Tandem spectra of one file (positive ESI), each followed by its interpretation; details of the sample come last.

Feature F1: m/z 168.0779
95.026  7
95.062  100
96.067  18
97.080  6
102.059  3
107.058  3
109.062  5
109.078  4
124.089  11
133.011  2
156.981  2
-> Composition C7H10N3O2+; not identified further. A better scan would help confirm this. Eluted at 0.2 min.

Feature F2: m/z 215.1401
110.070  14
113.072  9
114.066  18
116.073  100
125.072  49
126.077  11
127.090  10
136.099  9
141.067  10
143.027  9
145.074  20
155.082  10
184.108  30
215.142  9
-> Composition C10H19N2O3+; not identified further. A better scan would help confirm this. Eluted at 0.4 min.

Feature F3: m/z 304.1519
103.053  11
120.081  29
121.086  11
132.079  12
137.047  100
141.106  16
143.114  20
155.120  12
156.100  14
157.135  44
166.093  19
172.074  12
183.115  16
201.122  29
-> Small ions: 120.081 C8H10N+. Possible markers: 120.081 (phenylalanine immonium). Eluted at 0.5 min.

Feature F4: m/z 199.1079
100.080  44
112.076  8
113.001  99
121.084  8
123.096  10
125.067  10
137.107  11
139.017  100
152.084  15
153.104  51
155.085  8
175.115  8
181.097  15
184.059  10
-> Ion formula probably C9H15N2O3+. A better scan would help confirm this. Much of the strong signal is not assigned to this ion. Eluted at 0.5 min.

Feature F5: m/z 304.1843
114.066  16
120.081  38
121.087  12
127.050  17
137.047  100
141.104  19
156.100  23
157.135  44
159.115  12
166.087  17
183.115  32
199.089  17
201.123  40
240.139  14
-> Small ions: 120.081 C8H10N+. Possible markers: 120.081 (phenylalanine immonium). Eluted at 0.5 min.

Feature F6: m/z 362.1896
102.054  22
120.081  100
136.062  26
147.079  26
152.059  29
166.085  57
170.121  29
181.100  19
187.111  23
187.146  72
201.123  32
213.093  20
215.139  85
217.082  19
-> Ion formula probably C15H28N3O7+. A better scan would help confirm this. (p = 0.70). Eluted at 0.5 min.
Chance of each structure for C15H27N3O7 [M+H]+: Leu-Glu-Thr, CC(C)CC(N)C(=O)NC(CCC(=O)O)C(=O)NC(C(=O)O)C(C)O, p=0.10; Ile-Glu-Thr, CCC(C)C(N)C(=O)NC(CCC(=O)O)C(=O)NC(C(=O)O)C(C)O, p=0.07; Glu-Leu-Thr, CC(C)CC(NC(=O)C(N)CCC(=O)O)C(=O)NC(C(=O)O)C(C)O, p=0.03; Glu-Ile-Thr, CCC(C)C(NC(=O)C(N)CCC(=O)O)C(=O)NC(C(=O)O)C(C)O, p=0.03; none of these, p=0.77
Peak assignments: 102.054 = C4H8NO2+; 120.081 = C8H10N+; 136.062 = C4H10NO4+; 166.085 = C9H12NO2+; 181.100 = C14H13+; 187.111 = C13H15O+; 187.146 = C14H19+; 201.123 = C9H17N2O3+; 215.139 = C10H19N2O3+; 217.082 = C8H13N2O5+

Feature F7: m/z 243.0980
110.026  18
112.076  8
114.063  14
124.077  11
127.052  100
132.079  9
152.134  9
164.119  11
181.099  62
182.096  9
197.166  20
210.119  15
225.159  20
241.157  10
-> Composition C10H15N2O5+; not identified further. A better scan would help confirm this. Much of the strong signal is not assigned to this ion. Eluted at 0.6 min.

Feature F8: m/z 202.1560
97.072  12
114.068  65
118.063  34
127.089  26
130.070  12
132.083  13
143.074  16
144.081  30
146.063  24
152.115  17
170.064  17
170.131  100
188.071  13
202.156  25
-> Precursor loses CH4O to 170.131. Eluted at 0.7 min.

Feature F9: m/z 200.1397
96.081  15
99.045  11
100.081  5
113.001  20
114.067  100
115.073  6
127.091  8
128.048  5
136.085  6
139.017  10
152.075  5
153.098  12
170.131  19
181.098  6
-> Precursor loses CH2O to 170.131. Small ions: 99.045 C5H7O2+, 96.081 C6H10N+. Eluted at 0.8 min.

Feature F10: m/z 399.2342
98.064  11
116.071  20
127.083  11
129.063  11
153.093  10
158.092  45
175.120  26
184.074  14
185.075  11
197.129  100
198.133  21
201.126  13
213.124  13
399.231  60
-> Small ions: 116.071 C5H10NO2+. Eluted at 0.9 min.

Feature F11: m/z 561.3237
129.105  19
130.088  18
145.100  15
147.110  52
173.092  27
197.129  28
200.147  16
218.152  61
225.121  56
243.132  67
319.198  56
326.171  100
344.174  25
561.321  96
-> No annotation. Eluted at 1.5 min.

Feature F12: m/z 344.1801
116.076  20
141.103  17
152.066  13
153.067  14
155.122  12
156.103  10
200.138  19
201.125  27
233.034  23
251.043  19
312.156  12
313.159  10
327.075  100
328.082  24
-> Ion formula probably C15H26N3O6+. A better scan would help confirm this. Much of the strong signal is not assigned to this ion. Eluted at 1.6 min.

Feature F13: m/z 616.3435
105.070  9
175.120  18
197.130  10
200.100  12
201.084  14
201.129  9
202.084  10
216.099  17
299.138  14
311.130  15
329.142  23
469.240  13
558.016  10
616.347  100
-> Tentative formulas, best first: C27H55NO12P+ 0.23. Small ions: 105.070 C8H9+. Eluted at 1.7 min.

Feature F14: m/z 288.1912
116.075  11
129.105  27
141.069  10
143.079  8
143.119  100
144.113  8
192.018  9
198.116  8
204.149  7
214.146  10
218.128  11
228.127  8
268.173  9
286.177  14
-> C13H26N3O4+; most likely C13H25N3O4 as [M+H]+. No structure assigned. A better scan would help confirm this. (p = 0.70). Eluted at 1.9 min.
Peak assignments: 141.069 = C11H9+; 143.119 = C7H15N2O+; 144.113 = C6H14N3O+; 204.149 = C12H18N3+ (loss of CH8O4); 218.128 = C12H16N3O+ (loss of CH10O3)

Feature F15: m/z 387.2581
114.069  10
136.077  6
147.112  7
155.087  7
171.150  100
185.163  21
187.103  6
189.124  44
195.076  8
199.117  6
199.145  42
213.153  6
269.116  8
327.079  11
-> Small ions: 171.150 C9H19N2O+, 147.112 C6H15N2O2+. Eluted at 2.4 min.

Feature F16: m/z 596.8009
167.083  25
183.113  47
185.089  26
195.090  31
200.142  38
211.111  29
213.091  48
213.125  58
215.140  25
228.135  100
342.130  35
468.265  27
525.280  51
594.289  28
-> Unassigned. Eluted at 2.9 min.

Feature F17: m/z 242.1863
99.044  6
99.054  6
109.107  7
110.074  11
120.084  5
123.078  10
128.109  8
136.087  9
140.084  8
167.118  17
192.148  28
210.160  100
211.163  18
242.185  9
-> Tentative formulas, best first: C12H24N3O2+ 0.26. Precursor loses CH4O to 210.160. Eluted at 3.0 min.

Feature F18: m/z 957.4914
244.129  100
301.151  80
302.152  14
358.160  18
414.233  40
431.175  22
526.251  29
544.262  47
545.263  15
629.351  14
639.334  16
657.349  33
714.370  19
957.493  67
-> C46H69N8O14+; most likely C23H34N4O7 as [2M+H]+. No structure assigned. Another ion of the same compound would help confirm this. (p = 0.77). Eluted at 3.0 min.

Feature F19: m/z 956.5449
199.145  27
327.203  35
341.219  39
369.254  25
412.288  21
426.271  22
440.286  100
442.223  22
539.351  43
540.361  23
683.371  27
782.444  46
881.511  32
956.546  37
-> C42H74N11O14+; most likely C21H35N5O7 as [2M+NH4]+. No structure assigned. Another ion of the same compound would help confirm this. (p = 0.74). Eluted at 3.2 min.
Peak assignments: 199.145 = C10H19N2O2+; 881.511 = C40H69N10O12+ (loss of C2H5NO2); 956.546 = C42H74N11O14+ (precursor)

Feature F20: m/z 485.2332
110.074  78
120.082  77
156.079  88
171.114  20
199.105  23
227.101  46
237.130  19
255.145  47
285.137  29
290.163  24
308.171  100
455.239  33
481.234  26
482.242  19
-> Unassigned. Eluted at 3.2 min.

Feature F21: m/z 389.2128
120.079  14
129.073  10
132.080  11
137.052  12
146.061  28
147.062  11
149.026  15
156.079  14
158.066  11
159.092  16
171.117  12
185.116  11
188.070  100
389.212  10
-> Small ions: 171.117 C13H15+. Eluted at 3.3 min.

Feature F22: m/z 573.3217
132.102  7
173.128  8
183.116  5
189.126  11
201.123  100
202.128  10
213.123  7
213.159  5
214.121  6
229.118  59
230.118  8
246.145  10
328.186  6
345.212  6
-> Not annotated. Eluted at 3.3 min.

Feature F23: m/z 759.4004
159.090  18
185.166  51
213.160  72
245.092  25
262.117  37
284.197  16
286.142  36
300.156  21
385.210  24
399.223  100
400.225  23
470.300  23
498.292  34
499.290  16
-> Ion formula probably C32H64NaO18+. Another ion of the same compound would help confirm this. (p = 0.67). Eluted at 3.4 min.
Peak assignments: 399.223 = C17H35O10+

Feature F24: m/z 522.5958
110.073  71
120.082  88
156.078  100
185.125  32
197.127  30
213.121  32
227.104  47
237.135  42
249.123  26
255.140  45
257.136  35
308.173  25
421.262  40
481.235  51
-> Ion formula probably C36H76N+. Much of the strong signal is not assigned to this ion. Eluted at 3.5 min.

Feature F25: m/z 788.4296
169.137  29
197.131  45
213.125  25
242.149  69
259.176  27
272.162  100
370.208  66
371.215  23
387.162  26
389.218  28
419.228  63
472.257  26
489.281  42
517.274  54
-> Ion formula probably C37H58N9O10+. (p = 0.53). Eluted at 3.5 min.
Peak assignments: 197.131 = C15H17+; 259.176 = C11H23N4O3+

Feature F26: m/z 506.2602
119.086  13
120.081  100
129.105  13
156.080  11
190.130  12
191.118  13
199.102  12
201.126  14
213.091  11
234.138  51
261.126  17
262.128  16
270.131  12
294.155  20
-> Small ions: 120.081 C8H10N+, 119.086 C9H11+. Possible markers: 120.081 (phenylalanine immonium). Eluted at 3.5 min.

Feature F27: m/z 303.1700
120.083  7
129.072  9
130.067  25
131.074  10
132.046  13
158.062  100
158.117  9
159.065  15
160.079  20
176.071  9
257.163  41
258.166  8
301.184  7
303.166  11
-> C17H23N2O3+; most likely C17H22N2O3 as [M+H]+. No structure assigned. Eluted at 3.5 min.

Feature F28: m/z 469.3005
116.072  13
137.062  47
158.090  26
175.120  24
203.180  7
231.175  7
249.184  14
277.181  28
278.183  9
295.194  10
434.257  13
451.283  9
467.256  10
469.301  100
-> Small ions: 116.072 C5H10NO2+. Eluted at 3.9 min.

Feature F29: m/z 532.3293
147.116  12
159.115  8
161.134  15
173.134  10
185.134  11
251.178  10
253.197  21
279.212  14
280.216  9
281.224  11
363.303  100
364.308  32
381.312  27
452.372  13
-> Precursor loses SO3 to 452.372. Eluted at 3.9 min.

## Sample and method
Source given for the study: animalia
Instrument: maXis
Preparation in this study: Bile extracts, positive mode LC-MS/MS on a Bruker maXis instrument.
Method: positive mode LC-MS/MS, maXis
Material: bile
Study: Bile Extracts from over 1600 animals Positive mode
